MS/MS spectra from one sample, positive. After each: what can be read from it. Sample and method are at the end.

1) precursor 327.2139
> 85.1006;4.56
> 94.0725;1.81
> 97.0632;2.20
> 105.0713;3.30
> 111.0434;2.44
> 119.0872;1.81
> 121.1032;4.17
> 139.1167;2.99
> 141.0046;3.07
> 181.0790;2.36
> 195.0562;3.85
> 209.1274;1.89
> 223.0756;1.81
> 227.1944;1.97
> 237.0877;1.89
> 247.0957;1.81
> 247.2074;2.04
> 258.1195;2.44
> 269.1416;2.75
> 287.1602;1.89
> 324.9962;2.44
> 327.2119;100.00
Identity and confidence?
Ion formula C16H32NaO5+; adduct and structure open. Another ion of the same compound would help confirm this. Retention time: 5.6 min.

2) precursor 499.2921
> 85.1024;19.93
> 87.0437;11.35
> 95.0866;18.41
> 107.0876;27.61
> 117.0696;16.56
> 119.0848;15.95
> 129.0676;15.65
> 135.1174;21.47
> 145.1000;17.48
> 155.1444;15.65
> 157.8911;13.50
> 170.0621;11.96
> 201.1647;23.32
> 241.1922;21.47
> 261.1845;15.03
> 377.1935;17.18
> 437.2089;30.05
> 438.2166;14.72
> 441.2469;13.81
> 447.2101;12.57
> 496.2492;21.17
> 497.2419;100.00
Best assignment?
Low-mass fragments fit 135.1174 C10H15+, 119.0848 C9H11+, 117.0696 C9H9+, 87.0437 C4H7O2+. Retention time: 5.5 min.

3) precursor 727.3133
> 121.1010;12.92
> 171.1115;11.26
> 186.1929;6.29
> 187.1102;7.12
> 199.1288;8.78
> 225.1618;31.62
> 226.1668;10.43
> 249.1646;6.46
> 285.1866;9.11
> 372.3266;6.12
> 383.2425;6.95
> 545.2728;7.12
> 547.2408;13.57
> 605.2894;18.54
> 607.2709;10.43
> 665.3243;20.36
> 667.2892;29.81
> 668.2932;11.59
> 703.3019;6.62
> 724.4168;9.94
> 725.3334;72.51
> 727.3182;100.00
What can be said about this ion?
Tentative composition C33H52NaO16+. Another ion of the same compound would help confirm this. Retention time: 5.4 min.

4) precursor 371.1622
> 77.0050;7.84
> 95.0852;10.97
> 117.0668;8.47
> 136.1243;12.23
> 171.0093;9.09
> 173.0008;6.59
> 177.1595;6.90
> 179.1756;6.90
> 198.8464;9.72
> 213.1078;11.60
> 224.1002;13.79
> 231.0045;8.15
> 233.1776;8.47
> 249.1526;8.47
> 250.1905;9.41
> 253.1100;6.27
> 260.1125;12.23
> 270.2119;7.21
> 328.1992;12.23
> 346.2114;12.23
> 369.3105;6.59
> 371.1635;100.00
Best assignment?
Tentative composition C25H23O3+. Possibly formed in the source. Retention time: 5.5 min.

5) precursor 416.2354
> 79.0533;4.79 (C6H7+)
> 81.0690;3.25
> 93.0686;2.04
> 95.0842;3.03
> 103.0473;2.48
> 105.0702;5.51 (C8H9+)
> 107.0840;4.41
> 109.1006;1.82
> 119.0844;19.50 (C9H11+)
> 120.0892;3.20
> 121.0998;3.42
> 133.0673;1.82
> 133.1009;14.43 (C10H13+)
> 134.1059;3.08
> 145.1053;4.74
> 147.1163;4.41 (C11H15+)
> 174.8851;1.82
> 175.1478;100.00 (C13H19+)
> 176.1508;21.15
> 193.1608;3.69
> 221.7839;1.82
> 416.2352;24.79 (C23H34N3O2S+ (precursor))
Annotation?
[M+H]+ of C23H33N3O2S; best candidate, uncertain: Cc1cc(C(C)(C)C)cc(C)c1CN1CCN(c2ccc(S(N)(=O)=O)cc2)CC1. Retention time: 5.4 min.
Structure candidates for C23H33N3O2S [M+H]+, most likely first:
- Cc1cc(C(C)(C)C)cc(C)c1CN1CCN(c2ccc(S(N)(=O)=O)cc2)CC1 0.52
- none of these 0.48

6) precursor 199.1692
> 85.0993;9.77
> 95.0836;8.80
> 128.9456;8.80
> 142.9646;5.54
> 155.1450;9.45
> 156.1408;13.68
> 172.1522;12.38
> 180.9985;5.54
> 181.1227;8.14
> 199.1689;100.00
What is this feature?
C12H23O2+; most likely C12H22O2 as [M+H]+. No structure assigned. Retention time: 5.5 min.

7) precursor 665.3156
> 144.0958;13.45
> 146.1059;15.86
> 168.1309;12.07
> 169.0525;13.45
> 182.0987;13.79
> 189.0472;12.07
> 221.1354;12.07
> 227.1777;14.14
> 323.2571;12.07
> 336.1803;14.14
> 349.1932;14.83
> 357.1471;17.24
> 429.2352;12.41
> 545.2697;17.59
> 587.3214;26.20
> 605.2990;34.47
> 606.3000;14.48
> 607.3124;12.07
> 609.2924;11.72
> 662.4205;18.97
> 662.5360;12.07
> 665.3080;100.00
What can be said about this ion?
Tentative composition C32H50NaO13+. This scan alone may not settle the call. Retention time: 5.5 min.

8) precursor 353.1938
> 91.0566;1.32
> 95.0845;3.51 (C7H11+)
> 109.0820;1.55
> 109.1051;3.05
> 135.1122;1.50
> 149.0960;2.10 (C10H13O+)
> 151.1453;3.01
> 186.0294;1.50
> 200.1443;1.55
> 221.1193;1.46
> 233.1085;1.37
> 233.1529;2.51 (C15H21O2+)
> 271.1994;1.60
> 293.1714;20.61 (C15H26NaO4+ loss of C2H4O2)
> 293.2338;1.50
> 294.1743;1.87
> 303.8952;1.28
> 313.1570;1.87
> 313.1895;1.37
> 331.1918;5.15
> 351.2150;10.85
> 353.1944;100.00 (C17H30NaO6+ (precursor))
Identity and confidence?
Tentative composition C17H30NaO6+. Retention time: 5.5 min.

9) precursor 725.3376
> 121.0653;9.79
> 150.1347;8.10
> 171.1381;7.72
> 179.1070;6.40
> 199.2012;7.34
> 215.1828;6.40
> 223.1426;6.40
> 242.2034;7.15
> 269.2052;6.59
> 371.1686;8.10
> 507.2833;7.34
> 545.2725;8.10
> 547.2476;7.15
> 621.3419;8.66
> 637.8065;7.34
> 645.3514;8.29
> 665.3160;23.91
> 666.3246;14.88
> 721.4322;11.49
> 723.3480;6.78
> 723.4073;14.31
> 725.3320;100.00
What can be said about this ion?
Tentative composition C34H54NaO15+. This scan alone may not settle the call. Retention time: 5.5 min.

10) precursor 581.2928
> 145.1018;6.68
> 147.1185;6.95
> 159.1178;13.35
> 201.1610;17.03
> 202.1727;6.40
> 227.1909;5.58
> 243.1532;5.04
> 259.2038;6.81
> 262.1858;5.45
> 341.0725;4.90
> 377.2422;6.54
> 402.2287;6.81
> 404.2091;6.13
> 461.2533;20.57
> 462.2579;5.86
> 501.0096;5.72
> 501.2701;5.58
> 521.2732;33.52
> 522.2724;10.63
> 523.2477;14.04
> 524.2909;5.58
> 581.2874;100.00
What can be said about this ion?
Neutral losses: C2H4O2 to 521.2732. Low-mass fragments fit 145.1018 C11H13+. Retention time: 5.5 min.

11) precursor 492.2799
> 119.0654;5.61
> 119.0837;15.94
> 133.0969;6.49
> 147.1144;7.18
> 175.1483;100.00 (C13H19+)
> 176.1514;14.27
> 193.1573;6.20 (C13H21O+)
> 249.1890;5.71
> 279.1697;4.53
> 353.2246;4.53
> 355.2085;10.63 (C19H31O6+)
> 375.2189;6.30
> 385.1222;4.43
> 413.2632;6.10
> 415.2350;44.58
> 416.2377;8.95
> 420.1926;4.03
> 421.1378;5.81
> 435.2335;10.14
> 437.1840;5.12
> 444.1548;8.66
> 489.9974;4.82
Identity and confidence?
C23H42NO10+; most likely C23H38O10 as [M+NH4]+. No structure assigned. This scan alone may not settle the call. Retention time: 5.4 min.

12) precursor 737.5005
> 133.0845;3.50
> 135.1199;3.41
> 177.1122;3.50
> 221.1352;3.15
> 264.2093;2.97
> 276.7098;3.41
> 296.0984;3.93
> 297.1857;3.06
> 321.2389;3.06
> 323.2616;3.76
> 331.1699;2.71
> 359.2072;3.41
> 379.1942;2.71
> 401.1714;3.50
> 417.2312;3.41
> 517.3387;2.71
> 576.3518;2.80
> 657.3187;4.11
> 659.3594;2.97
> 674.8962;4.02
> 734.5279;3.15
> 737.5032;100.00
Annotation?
Ion formula C36H74NaO13+; adduct and structure open. Another ion of the same compound would help confirm this. Retention time: 5.5 min.

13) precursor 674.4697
> 89.0596;5.95 (C4H9O2+)
> 133.0851;7.72 (C6H13O3+)
> 177.1117;3.85
> 199.1689;100.00 (C12H23O2+)
> 200.1720;13.42
> 201.1758;1.22
> 507.2785;1.07
> 657.4402;8.32 (C32H65O13+ loss of NH3)
> 658.4445;3.45
> 659.4519;1.04
> 674.4683;42.97 (C32H68NO13+ (precursor))
Which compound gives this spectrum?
Likely CCCCCCCCCC(=O)OCCOCCOCCOCCOCCOCCOCCOCCOCCOCCOCCO (C32H64O13, [M+NH4]+). Retention time: 5.6 min.
Structure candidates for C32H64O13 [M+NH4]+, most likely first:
- CCCCCCCCCC(=O)OCCOCCOCCOCCOCCOCCOCCOCCOCCOCCOCCO 0.76
- none of these 0.24

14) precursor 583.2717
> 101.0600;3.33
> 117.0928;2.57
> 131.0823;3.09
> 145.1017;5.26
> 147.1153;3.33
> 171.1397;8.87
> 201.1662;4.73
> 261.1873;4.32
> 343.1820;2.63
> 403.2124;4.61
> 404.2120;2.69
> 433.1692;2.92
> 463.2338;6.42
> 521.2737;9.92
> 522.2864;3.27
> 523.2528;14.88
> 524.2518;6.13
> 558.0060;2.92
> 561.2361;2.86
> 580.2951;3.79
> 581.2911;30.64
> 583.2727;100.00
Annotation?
Tentative composition C27H44NaO12+. This scan alone may not settle the call. Retention time: 5.4 min.

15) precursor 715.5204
> 95.0851;8.67 (C7H11+)
> 99.0787;12.68
> 117.0907;100.00 (C6H13O2+)
> 148.0191;8.88
> 162.1465;8.67
> 166.0947;9.09
> 171.1309;9.72
> 175.1282;33.20
> 221.1392;22.20 (C10H21O5+)
> 233.1739;41.65 (C12H25O4+)
> 291.2149;15.86 (C15H31O5+)
> 297.1859;8.67 (C20H25O2+)
> 349.1952;9.94
> 371.1581;60.45
> 372.1760;11.63 (C18H28O8+•)
> 419.2058;9.30
> 534.0770;9.94
> 599.3613;10.36
> 653.3123;9.52
> 668.0876;10.99
> 713.3533;18.81
> 715.5220;26.64 (C36H75O13+ (precursor))
Identity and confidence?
Tentative composition C36H75O13+. Retention time: 5.5 min.
Structure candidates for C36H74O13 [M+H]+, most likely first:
- PPG (12), CC(O)COC(C)COC(C)COC(C)COC(C)COC(C)COC(C)COC(C)COC(C)COC(C)COC(C)COC(C)CO 0.30
- OCCCOCCCOCCCOCCCOCCCOCCCOCCCOCCCOCCCOCCCOCCCOCCCO 0.08
- COCCOCCCOCCCOCCCOCCCOCCCOCCCOCCCOCCCOCCCOCCCOCCCO 0.08
- CCCCCCCCCCCCOCCOCCOCCOCCOCCOCCOCCOCCOCCOCCOCCOCCO 0.07
- none of these 0.47

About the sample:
Organism: Homo sapiens
MS platform: maXis
Study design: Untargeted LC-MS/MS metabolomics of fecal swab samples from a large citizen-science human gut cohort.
Clinical group: unhealthy (not otherwise specified)
Material: feces
Extract: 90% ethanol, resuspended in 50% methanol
Data set: AmericanGut3K dataset
